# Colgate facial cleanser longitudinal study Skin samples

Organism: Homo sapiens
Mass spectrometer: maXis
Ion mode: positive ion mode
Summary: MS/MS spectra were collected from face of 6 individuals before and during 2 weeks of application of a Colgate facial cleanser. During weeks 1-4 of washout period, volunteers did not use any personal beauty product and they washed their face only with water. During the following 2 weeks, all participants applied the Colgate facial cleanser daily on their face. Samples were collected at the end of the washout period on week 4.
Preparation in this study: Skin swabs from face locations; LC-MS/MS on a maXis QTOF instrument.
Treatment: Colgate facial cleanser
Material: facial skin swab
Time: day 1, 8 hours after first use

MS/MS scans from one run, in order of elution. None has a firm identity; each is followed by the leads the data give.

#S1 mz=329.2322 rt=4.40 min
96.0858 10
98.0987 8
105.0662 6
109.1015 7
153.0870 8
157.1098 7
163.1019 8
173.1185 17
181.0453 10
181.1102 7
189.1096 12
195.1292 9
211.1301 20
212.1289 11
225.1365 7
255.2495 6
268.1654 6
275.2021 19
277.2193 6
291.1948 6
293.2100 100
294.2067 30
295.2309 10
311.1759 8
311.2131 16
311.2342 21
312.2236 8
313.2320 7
Ion formula probably C18H33O5+.

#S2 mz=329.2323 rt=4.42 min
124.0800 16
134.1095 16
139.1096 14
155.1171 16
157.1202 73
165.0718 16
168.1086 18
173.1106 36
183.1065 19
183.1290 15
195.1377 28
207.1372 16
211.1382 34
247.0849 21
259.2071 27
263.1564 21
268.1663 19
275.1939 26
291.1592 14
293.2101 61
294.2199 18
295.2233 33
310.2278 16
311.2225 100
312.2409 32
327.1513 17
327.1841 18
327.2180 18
Ion formula probably C18H33O5+. Much of the strong signal is not assigned to this ion.

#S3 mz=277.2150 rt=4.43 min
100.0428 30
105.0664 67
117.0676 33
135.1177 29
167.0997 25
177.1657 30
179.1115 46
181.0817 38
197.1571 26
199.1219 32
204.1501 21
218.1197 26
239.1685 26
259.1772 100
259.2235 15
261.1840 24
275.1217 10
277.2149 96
Ion formula probably C18H29O2+. This scan alone may not settle the call. Much of the strong signal is not assigned to this ion.

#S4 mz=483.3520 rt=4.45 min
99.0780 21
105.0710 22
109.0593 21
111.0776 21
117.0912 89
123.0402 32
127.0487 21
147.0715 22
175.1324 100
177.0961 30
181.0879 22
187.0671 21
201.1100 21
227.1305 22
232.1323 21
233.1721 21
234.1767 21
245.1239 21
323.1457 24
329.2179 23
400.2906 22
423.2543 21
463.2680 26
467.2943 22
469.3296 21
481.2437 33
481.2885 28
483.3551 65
The ion is C24H51O9+. This scan alone may not settle the call. Much of the strong signal is not assigned to this ion.

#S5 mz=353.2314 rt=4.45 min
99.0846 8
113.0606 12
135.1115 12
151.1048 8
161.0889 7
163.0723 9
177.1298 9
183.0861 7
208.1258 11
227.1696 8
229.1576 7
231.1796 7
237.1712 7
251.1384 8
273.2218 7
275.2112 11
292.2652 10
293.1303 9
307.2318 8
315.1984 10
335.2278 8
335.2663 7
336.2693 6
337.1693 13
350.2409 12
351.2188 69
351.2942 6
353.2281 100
Fragments with one fitting formula: 135.1115 C5H15N2O2+, 113.0606 C6H9O2+. Formula: undetermined. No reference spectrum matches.

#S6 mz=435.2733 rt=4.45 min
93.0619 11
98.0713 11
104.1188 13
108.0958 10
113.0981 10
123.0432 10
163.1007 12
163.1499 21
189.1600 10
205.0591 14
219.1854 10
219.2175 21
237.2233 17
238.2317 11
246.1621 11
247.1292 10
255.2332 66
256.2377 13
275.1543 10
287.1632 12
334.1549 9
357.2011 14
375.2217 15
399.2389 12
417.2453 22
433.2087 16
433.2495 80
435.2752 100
Ion formula probably C25H39O6+. This scan alone may not settle the call.

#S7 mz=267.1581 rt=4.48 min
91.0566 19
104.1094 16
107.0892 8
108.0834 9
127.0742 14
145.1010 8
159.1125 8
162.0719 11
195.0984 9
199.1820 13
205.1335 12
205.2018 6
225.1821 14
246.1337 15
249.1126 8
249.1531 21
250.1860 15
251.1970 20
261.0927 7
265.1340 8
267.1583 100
Ion formula probably C15H23O4+. This scan alone may not settle the call. Much of the strong signal is not assigned to this ion.

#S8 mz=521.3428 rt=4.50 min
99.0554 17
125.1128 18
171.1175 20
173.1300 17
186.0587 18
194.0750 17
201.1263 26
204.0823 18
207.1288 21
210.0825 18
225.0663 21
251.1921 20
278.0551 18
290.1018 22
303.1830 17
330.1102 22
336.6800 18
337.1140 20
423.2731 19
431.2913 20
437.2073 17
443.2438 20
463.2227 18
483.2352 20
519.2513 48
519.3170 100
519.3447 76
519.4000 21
Fragments with one fitting formula: 171.1175 C13H15+, 99.0554 C4H7N2O+. Formula: undetermined. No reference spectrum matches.

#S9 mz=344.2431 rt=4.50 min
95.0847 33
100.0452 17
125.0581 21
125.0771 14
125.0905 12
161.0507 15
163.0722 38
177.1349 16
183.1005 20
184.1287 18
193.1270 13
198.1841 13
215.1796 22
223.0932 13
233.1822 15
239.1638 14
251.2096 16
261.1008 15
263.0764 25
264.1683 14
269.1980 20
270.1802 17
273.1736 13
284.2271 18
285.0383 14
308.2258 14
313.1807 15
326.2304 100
Ion formula probably C18H34NO5+.

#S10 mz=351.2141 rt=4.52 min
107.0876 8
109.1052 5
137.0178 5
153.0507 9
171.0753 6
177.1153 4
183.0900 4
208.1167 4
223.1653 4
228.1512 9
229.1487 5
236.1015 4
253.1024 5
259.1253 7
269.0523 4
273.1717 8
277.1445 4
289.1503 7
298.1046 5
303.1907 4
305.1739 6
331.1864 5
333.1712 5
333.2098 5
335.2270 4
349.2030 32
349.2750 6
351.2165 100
Ion formula probably C20H31O5+. This scan alone may not settle the call.

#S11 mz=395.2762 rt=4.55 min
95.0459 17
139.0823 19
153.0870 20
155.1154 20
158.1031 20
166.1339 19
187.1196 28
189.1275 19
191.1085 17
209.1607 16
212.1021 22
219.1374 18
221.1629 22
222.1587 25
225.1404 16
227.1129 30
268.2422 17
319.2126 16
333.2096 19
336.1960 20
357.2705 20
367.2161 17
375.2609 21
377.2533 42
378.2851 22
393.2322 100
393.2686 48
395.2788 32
Ion formula probably C23H39O5+. This scan alone may not settle the call. Much of the strong signal is not assigned to this ion.

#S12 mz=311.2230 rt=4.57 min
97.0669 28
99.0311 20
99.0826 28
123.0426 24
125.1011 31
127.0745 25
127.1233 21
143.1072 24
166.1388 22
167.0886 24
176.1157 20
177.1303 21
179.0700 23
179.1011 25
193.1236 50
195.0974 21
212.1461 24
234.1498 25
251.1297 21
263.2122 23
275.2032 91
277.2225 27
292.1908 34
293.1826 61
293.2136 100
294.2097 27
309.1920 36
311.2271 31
The ion is C18H31O4+. This scan alone may not settle the call. Much of the strong signal is not assigned to this ion.

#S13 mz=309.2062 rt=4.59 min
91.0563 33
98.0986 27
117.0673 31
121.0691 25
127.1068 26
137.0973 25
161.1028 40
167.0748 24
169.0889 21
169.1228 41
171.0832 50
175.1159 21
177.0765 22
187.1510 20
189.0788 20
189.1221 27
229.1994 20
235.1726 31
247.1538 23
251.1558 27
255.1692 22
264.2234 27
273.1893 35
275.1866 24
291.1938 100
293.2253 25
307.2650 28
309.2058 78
Ion formula probably C18H29O4+. Much of the strong signal is not assigned to this ion.

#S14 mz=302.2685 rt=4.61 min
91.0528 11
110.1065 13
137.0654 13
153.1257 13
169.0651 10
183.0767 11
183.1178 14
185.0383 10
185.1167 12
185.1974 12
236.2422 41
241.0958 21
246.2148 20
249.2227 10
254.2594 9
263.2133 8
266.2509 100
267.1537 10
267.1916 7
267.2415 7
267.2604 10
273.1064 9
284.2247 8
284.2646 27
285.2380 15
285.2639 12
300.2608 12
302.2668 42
Ion formula probably C17H36NO3+.

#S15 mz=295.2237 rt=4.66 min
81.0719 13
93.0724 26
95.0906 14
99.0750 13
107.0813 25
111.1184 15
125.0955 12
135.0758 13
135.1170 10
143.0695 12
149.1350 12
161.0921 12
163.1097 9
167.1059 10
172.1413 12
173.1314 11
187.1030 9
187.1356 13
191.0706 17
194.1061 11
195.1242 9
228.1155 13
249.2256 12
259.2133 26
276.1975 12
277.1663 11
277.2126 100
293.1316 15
The ion is C18H31O3+. This scan alone may not settle the call. Much of the strong signal is not assigned to this ion.

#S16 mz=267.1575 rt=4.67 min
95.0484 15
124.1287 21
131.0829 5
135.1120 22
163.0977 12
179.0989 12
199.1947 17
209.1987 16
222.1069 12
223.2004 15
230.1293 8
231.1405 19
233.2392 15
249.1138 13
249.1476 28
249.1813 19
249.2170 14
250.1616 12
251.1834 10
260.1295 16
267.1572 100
Ion formula probably C15H23O4+. This scan alone may not settle the call. Much of the strong signal is not assigned to this ion.

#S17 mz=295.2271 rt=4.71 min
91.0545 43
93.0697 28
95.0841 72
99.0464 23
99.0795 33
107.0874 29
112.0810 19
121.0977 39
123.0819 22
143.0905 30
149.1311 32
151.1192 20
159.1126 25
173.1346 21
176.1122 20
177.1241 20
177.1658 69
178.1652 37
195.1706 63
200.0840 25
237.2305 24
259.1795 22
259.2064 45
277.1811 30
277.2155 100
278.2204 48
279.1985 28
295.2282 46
The ion is C18H31O3+. Much of the strong signal is not assigned to this ion.

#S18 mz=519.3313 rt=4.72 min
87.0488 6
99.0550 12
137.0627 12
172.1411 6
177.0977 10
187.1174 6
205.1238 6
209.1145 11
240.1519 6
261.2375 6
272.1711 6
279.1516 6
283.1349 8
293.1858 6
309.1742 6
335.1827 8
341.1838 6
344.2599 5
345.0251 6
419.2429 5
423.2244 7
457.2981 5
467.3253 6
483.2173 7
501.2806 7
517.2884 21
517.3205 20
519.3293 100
Ion formula probably C28H48NaO7+. This scan alone may not settle the call.

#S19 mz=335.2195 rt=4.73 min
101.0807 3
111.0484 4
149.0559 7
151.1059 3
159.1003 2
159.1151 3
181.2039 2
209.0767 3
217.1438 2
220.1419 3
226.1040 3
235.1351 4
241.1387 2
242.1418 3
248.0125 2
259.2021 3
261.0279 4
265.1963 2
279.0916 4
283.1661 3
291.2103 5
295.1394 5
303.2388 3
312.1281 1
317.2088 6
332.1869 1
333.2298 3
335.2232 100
Ion formula probably C20H31O4+. This scan alone may not settle the call.
